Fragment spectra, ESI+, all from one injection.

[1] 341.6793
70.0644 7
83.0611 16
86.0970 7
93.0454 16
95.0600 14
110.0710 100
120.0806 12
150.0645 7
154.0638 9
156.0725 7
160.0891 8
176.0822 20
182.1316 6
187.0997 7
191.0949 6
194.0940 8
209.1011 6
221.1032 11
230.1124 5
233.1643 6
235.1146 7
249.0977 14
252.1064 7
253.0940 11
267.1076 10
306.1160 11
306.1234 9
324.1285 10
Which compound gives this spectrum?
Unknown. The spectrum may be mixed. RT = 1.8 min CE 15.

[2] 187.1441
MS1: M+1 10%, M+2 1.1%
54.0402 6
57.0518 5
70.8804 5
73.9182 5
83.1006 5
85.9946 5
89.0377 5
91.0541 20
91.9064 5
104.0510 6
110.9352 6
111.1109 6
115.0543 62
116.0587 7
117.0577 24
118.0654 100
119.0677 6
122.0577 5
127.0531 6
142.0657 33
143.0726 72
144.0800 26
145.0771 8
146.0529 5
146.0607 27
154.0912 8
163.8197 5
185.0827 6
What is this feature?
Ion C9H19N2O2+, likely [M+H]+ of C9H18N2O2; structure open. Much of the strong signal is not assigned to this ion. RT = 1.9 min CE 15.

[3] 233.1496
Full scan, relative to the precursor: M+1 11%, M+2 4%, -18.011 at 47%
55.9641 17
74.0591 25 C3H8NO+
84.0800 11 C5H10N+
85.0752 10 C4H9N2+
86.0970 13 C5H12N+
94.0431 11
95.0597 31 C5H7N2+
96.0796 13 C6H10N+
103.0544 61 C8H7+
108.0446 13 C6H6NO+
110.0707 15
114.0757 10
115.0552 16 C9H7+
120.0819 100 C8H10N+
124.9886 10
130.0639 12 C9H8N+
132.0801 13 C9H10N+
133.0507 10 C5H9O4+
143.0521 12
148.1146 9
149.9040 15
156.0727 10
167.8570 11
173.1090 9
190.0638 16
192.1016 32
203.0773 10
218.0545 11
What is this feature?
Ion formula probably C10H21N2O4+. The call may need more than this one scan. RT = 1.9 min CE 15.

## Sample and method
Acquired on: Waters SYNAPT G2-S
